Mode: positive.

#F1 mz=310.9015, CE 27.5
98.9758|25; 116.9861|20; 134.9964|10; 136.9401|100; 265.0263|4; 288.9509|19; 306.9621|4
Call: Likely inorganic or metal-containing ion.
